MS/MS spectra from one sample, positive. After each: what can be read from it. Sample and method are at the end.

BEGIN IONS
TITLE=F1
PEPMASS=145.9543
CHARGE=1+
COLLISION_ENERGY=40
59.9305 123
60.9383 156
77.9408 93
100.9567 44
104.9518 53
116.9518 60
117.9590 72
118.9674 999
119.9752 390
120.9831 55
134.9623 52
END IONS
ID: Reads as inorganic or metal-containing ion. Retention time: 12.8 min.

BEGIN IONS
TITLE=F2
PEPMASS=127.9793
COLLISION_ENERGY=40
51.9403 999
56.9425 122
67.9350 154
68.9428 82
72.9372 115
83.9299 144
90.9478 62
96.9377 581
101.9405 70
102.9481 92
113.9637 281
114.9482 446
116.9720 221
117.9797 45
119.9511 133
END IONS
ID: Reads as inorganic or metal-containing ion. The spectrum may be mixed. Retention time: 12.8 min.

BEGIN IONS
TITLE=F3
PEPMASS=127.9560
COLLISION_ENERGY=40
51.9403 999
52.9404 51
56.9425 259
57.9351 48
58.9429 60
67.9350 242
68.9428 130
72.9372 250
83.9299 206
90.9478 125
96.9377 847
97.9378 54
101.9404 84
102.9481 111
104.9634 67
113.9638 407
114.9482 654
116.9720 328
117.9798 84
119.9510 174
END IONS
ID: Reads as inorganic or metal-containing ion. The spectrum may be mixed. Retention time: 12.8 min.

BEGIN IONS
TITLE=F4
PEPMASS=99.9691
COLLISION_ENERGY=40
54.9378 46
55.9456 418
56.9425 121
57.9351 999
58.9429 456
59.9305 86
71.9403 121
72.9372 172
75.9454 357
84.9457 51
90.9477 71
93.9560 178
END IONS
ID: Reads as inorganic or metal-containing ion. Retention time: 12.8 min.

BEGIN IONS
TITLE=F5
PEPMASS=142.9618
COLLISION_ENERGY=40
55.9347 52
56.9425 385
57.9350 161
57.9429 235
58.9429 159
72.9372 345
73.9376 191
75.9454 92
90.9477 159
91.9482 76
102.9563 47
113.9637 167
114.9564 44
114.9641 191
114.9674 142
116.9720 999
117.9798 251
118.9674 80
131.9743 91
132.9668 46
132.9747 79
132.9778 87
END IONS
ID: Reads as inorganic or metal-containing ion. Retention time: 12.8 min.

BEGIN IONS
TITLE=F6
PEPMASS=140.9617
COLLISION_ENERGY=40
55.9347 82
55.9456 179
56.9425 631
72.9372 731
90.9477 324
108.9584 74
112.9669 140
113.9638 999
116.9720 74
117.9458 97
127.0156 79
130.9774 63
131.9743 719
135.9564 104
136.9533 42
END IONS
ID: Reads as inorganic or metal-containing ion. Retention time: 12.8 min.

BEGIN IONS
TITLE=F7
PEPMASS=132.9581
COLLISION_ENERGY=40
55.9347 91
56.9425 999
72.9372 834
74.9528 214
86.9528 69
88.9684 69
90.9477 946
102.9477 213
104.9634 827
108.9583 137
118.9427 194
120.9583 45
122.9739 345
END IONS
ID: Reads as inorganic or metal-containing ion. Retention time: 12.8 min.

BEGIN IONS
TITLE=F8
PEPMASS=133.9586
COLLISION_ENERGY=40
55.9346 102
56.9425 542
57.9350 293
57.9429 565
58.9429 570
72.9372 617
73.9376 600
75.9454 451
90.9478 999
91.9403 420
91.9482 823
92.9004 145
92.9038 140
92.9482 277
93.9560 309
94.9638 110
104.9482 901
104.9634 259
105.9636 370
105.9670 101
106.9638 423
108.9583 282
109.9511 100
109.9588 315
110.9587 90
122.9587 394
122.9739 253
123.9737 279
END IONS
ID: Reads as inorganic or metal-containing ion. The spectrum may be mixed. Retention time: 12.8 min.

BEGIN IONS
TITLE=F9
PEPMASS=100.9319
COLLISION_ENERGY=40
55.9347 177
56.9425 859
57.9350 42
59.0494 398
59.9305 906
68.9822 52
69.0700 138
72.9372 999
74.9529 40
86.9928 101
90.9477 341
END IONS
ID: Reads as inorganic or metal-containing ion. The spectrum may be mixed. Retention time: 12.8 min.

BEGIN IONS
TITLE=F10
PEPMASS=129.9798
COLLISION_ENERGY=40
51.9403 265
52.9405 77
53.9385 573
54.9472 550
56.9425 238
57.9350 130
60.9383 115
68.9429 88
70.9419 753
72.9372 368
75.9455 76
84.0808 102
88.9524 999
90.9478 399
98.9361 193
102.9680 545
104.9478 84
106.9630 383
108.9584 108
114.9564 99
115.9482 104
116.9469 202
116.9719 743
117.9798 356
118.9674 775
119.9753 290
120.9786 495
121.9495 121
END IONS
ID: Reads as inorganic or metal-containing ion. Retention time: 12.8 min.

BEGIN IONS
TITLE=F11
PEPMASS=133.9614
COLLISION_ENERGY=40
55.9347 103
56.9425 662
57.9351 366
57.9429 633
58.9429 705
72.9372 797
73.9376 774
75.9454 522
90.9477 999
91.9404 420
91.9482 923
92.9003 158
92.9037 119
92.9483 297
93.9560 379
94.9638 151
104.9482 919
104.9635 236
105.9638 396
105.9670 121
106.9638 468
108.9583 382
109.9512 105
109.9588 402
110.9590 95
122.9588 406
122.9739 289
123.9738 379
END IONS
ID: Reads as inorganic or metal-containing ion. The spectrum may be mixed. Retention time: 12.8 min.

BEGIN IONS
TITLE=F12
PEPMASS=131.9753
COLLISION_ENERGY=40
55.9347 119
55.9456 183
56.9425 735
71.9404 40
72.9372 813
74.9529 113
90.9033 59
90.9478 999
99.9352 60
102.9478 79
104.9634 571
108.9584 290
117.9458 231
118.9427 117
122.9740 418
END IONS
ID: Reads as inorganic or metal-containing ion. The spectrum may be mixed. Retention time: 12.9 min.

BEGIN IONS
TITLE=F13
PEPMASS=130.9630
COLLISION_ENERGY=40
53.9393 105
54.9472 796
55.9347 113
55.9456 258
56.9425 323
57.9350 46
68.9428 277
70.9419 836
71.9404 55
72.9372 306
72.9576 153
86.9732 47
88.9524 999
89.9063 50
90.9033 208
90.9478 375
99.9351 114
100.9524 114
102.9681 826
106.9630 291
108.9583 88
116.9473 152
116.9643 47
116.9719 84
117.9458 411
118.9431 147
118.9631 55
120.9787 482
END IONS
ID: Reads as inorganic or metal-containing ion. Retention time: 12.9 min.

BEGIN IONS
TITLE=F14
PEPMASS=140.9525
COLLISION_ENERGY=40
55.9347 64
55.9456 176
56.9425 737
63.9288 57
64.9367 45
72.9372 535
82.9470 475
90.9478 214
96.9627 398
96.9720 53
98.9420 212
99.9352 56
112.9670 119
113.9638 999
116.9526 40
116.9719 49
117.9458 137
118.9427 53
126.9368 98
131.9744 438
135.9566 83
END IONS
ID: Reads as inorganic or metal-containing ion. Retention time: 12.9 min.

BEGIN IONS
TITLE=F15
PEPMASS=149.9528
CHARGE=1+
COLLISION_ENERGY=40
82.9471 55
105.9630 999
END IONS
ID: Reads as inorganic or metal-containing ion. Retention time: 12.9 min.

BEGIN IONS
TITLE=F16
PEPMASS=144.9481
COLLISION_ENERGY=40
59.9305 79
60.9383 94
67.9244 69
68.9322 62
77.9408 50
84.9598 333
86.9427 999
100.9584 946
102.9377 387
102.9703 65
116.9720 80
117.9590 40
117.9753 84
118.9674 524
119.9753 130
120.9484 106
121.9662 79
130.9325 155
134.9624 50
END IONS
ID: Reads as inorganic or metal-containing ion. Retention time: 12.9 min.

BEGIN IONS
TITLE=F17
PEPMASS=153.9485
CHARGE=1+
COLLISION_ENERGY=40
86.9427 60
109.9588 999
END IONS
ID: Reads as inorganic or metal-containing ion. Retention time: 12.9 min.

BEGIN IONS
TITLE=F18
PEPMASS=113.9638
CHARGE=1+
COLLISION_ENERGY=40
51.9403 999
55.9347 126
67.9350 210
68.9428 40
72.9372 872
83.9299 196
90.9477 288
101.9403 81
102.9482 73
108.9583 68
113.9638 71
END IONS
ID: Reads as inorganic or metal-containing ion. The spectrum may be mixed. Retention time: 12.9 min.

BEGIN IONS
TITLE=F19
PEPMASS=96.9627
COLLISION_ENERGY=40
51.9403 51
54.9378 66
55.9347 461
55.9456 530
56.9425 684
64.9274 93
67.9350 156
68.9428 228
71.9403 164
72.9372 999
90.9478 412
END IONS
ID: Reads as inorganic or metal-containing ion. Retention time: 12.9 min.

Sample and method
Source: Homo sapiens
Instrument: Thermo Q Exactive HF-X Orbitrap
Material: monocytes (cultured cells)
Method: reversed phase C18, positive mode
Treatment: beta-glucan
Sample: sample source: Cultured cells; chromatography: Reversed phase; ACQUITY UPLC BEH C18 (100 x 2.1mm,1.7um)
Title: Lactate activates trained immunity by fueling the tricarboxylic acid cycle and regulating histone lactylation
